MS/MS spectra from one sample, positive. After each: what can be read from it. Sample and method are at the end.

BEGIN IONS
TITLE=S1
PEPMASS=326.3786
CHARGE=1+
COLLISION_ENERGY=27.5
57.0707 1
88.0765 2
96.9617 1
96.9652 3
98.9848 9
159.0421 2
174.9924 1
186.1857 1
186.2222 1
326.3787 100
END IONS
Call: Ion formula probably C22H48N+. Observed at 6.2 min.

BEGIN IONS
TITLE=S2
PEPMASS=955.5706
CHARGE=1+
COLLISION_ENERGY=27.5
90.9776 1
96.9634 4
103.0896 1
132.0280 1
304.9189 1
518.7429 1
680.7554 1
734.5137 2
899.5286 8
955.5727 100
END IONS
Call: Ion formula probably C56H84KO10+. This ion alone may not settle the call. Observed at 6.2 min.

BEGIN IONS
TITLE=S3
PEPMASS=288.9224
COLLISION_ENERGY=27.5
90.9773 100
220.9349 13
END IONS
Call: Likely inorganic or metal-containing ion. Observed at 6.2 min.

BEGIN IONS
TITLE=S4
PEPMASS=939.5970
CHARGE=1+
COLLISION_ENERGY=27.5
96.9644 2
219.1750 1 C15H23O+
495.3377 1
583.3640 1
661.4087 3 C39H58NaO7+
661.9547 1
883.3524 1
939.5974 100 C56H84NaO10+ precursor
END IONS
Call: Ion formula probably C56H84NaO10+. Observed at 6.2 min.
Candidates for C56H84O10 [M+Na]+, with the chance of each: CC(C)(C)c1cc(CCC(=O)OCC(CO)(COC(=O)CCc2cc(C(C)(C)C)c(O)c(C(C)(C)C)c2)COC(=O)CCc2cc(C(C)(C)C)c(O)c(C(C)(C)C)c2)cc(C(C)(C)C)c1O (45%); none of these (55%)

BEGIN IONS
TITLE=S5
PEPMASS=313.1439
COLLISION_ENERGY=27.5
57.0708 15 C4H9+
71.0863 9 C5H11+
81.0706 6 C6H9+
83.0862 7 C6H11+
85.1019 7 C6H13+
91.0549 100 C7H7+
95.0861 8 C7H11+
109.1016 5 C8H13+
149.0237 29 C8H5O3+
209.0814 5 C11H13O4+
END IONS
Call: [M+H]+ of C19H20O4; probably Benzyl butyl phthalate, CCCCOC(=O)c1ccccc1C(=O)OCc1ccccc1 or a near isomer. Class: Benzene and substituted derivatives. The spectrum may be mixed. Observed at 6.2 min.
Candidates for C19H20O4 [M+H]+, with the chance of each: Benzyl butyl phthalate, CCCCOC(=O)c1ccccc1C(=O)OCc1ccccc1 (88%); none of these (12%)

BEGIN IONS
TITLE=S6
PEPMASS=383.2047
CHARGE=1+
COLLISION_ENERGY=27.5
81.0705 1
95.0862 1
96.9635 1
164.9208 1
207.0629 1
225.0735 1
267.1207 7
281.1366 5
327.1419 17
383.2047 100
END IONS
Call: The ion is C18H32NaO7+. Observed at 6.2 min.

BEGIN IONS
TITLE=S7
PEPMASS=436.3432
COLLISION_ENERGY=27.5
57.0708 17 C4H9+
65.8994 8
71.0863 29 C5H11+
89.0604 5
149.0237 100 C8H5O3+
164.9208 9
167.0342 27 C8H7O4+
191.0707 18 C11H11O3+
209.0812 22 C11H13O4+
232.9085 9
END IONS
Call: Tentatively Diisononyl phthalate, CC(C)CCCCCCOC(=O)c1ccccc1C(=O)OCCCCCCC(C)C or a related isomer (C26H42O4, [M+NH4]+). Class: Benzene and substituted derivatives. Observed at 6.2 min.
Candidates for C26H42O4 [M+NH4]+, with the chance of each: Diisononyl phthalate, CC(C)CCCCCCOC(=O)c1ccccc1C(=O)OCCCCCCC(C)C (27%); 3-O-pentadecyl 1-O-propyl benzene-1,3-dicarboxylate, CCCCCCCCCCCCCCCOC(=O)c1cccc(C(=O)OCCC)c1 (3%); Dinonyl phthalate, CCCCCCCCCOC(=O)c1ccccc1C(=O)OCCCCCCCCC (3%); Octyl decyl phthalate, CCCCCCCCCCOC(=O)c1ccccc1C(=O)OCCCCCCCC (3%); none of these (64%)

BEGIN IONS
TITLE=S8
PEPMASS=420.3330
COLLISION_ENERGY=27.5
57.0708 49 C4H9+
71.0864 100 C5H11+
72.0897 25
85.1019 46 C6H13+
86.1053 17
89.0604 17
135.1172 48
149.0237 41
150.0270 20
195.1232 29 C8H19O5+
END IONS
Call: Tentatively Triethylene glycol bis(2-ethylhexanoate), CCCCC(CC)C(=O)OCCOCCOCCOC(=O)C(CC)CCCC (C22H42O6, [M+NH4]+). The call may need more than this one scan. The spectrum may be mixed. Observed at 6.2 min.
Candidates for C22H42O6 [M+NH4]+, with the chance of each: Triethylene glycol bis(2-ethylhexanoate), CCCCC(CC)C(=O)OCCOCCOCCOC(=O)C(CC)CCCC (60%); none of these (40%)

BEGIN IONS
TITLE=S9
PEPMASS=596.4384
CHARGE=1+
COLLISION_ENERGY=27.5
57.0708 16 C4H9+
83.0863 15 C6H11+
89.0604 100 C4H9O2+
107.0861 18 C8H11+
121.1016 26
133.0863 87 C6H13O3+
135.1172 96
149.1176 17
177.1126 21 C8H17O4+
191.1799 28 C14H23+
END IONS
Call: Ion formula probably C30H62NO10+. Observed at 6.2 min.

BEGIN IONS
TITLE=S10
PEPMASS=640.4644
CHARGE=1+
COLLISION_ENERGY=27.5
57.0708 18 C4H9+
83.0862 20 C6H11+
89.0604 100 C4H9O2+
107.0861 19 C8H11+
121.1015 19
133.0862 81 C6H13O3+
135.1171 83
149.1175 17
177.1125 20 C8H17O4+
191.1798 19 C14H23+
END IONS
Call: Ion formula probably C32H66NO11+. The call may need more than this one scan. Observed at 6.2 min.

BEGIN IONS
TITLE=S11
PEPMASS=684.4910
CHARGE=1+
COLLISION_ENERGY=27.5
57.0708 16 C4H9+
71.0864 17 C5H11+
83.0863 19 C6H11+
89.0604 100 C4H9O2+
121.1016 24
133.0863 81 C6H13O3+
135.1172 94
149.1176 19
177.1125 19 C8H17O4+
191.1799 19 C14H23+
END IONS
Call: Ion C34H70NO12+, likely [M+NH4]+ of C34H66O12; structure open. Observed at 6.3 min.
Candidates for C34H66O12 [M+NH4]+, with the chance of each: CC(C)CC(C)(C#CC(C)(CC(C)C)OCCOCCOCCOCCOCCO)OCCOCCOCCOCCOCCO (35%); none of these (65%)

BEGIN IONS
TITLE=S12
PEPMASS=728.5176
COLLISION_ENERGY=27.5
57.0708 21 C4H9+
71.0863 22 C5H11+
85.1019 16 C6H13+
89.0604 100 C4H9O2+
107.0861 15 C8H11+
121.1016 17
133.0863 79 C6H13O3+
135.1171 69
149.1175 20
177.1125 20 C8H17O4+
END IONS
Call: Ion formula probably C36H74NO13+. The call may need more than this one scan. The spectrum may be mixed. Observed at 6.3 min.
Candidates for C36H70O13 [M+NH4]+, with the chance of each: CCCCCCCCCC(=O)OCCOCCOCCOCCOCCOCCOCCOCCOCCOCCOC(=O)CCCCC (12%); CCCCC(CC)C(=O)OCCOCCOCCOCCOCCOCCOCCOCCOCCOCCOC(=O)C(CC)CCCC (8%); CCCCCCCC(=O)OCCOCCOCCOCCOCCOCCOCCOCCOCCOCCOC(=O)C(CC)CCCC (4%); none of these (76%)

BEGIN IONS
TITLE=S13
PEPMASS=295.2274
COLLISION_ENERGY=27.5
57.0708 26 C4H9+
81.0706 29 C6H9+
83.0862 37 C6H11+
90.9773 100
109.0653 35 C7H9O+
137.0600 50 C8H9O2+
158.9645 38
164.9209 88
167.1435 31 C11H19O+
277.2166 45 C18H29O2+ (loss of H2O)
END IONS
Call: The ion is C18H31O3+. Observed at 6.3 min.

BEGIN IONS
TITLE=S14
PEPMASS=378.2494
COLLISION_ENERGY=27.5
57.0707 4 C4H9+ (piece *CCCC)
129.0186 86 C5H5O4+
157.0134 10 C6H5O5+
164.9208 7
185.0813 100 C9H13O4+
245.1388 17 C12H21O5+ (piece *C(O)(CC(=O)OCCCC)C(=O)OCCCC)
259.1544 6 C13H23O5+
END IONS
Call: [M+NH4]+ of C18H32O7, probably Tributyl citrate, CCCCOC(=O)CC(O)(CC(=O)OCCCC)C(=O)OCCCC. Class: Carboxylic acids and derivatives. Observed at 6.3 min.
Candidates for C18H32O7 [M+NH4]+, with the chance of each: Tributyl citrate, CCCCOC(=O)CC(O)(CC(=O)OCCCC)C(=O)OCCCC (72%); tris(2-methylpropyl) 2-hydroxypropane-1,2,3-tricarboxylate, CC(C)COC(=O)CC(O)(CC(=O)OCC(C)C)C(=O)OCC(C)C (5%); dibutyl 2-(1-butylperoxyethenyl)-2-hydroxybutanedioate, C=C(OOCCCC)C(O)(CC(=O)OCCCC)C(=O)OCCCC (3%); none of these (20%)

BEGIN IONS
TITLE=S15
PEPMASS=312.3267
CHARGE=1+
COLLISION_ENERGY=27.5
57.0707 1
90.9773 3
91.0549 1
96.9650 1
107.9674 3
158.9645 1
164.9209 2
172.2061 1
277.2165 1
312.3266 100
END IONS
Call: Low-mass fragments fit 91.0549 C7H7+, 57.0707 C4H9+. Possible markers: 91.0549 (benzyl or tropylium). Observed at 6.3 min.

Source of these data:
Organism or sample type: Homo sapiens
Instrument: Thermo Q Exactive Orbitrap
Study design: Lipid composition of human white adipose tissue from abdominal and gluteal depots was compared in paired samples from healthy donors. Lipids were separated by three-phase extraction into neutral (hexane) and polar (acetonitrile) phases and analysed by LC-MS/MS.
Extract: hexane phase (neutral lipids)
Material: adipose tissue
Clinical group: healthy
This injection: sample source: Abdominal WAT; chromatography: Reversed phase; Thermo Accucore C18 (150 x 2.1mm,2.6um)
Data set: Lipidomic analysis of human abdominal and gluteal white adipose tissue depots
